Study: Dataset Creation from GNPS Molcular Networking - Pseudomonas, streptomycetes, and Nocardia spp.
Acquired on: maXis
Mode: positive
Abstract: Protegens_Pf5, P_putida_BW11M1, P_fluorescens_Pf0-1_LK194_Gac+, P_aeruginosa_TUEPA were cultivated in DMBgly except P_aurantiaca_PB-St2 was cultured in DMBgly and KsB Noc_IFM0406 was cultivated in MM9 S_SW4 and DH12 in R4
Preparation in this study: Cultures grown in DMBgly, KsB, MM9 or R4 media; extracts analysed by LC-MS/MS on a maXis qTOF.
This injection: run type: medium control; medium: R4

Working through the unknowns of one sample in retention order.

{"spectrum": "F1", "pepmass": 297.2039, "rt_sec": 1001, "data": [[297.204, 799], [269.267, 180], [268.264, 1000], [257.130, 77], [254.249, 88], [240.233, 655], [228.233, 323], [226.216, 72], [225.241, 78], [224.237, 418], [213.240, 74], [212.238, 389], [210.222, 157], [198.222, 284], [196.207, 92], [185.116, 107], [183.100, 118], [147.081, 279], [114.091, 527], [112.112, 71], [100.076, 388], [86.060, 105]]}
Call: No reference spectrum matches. No confident formula. Fragments with one fitting formula: 112.112 C7H14N+, 86.060 C4H8NO+.

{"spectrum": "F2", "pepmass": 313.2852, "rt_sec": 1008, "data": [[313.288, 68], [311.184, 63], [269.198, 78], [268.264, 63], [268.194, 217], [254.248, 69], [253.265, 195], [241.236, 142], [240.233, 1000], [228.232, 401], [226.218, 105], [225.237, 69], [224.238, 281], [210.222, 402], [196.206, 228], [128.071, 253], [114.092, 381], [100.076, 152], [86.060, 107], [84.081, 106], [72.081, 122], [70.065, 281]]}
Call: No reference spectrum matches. Tentative formulas, best first: C18H37N2O2+ (score 0.31, explains 85%). Mass differences fit C2H4O2 to 253.265. Fragments with one fitting formula: 86.060 C4H8NO+, 84.081 C5H10N+, 72.081 C4H10N+, 70.065 C4H8N+.

{"spectrum": "F3", "pepmass": 289.1313, "rt_sec": 1012, "data": [[289.132, 1000, "precursor"], [271.284, 34], [270.280, 150], [263.117, 24, "C15H16N2NaO+ (C2H2 lost)"], [244.266, 26], [242.250, 24], [241.134, 26, "C15H17N2O+ (C2HNa lost)"], [219.091, 35], [150.092, 26, "C9H12NO+"], [137.059, 25], [135.030, 26], [131.002, 82], [111.081, 40, "C7H11O+"], [106.087, 63], [105.070, 29, "C8H9+"], [95.086, 33, "C7H11+"], [88.076, 95, "C4H10NO+"], [85.102, 25, "C6H13+"], [81.070, 28, "C6H9+"], [79.054, 35, "C6H7+"], [70.065, 79, "C4H8N+"], [69.070, 36, "C5H9+"]]}
Call: Likely formula C17H18N2O ([M+Na]+, ion C17H18N2NaO+). Another ion of the same compound would help confirm this. (p = 0.83)
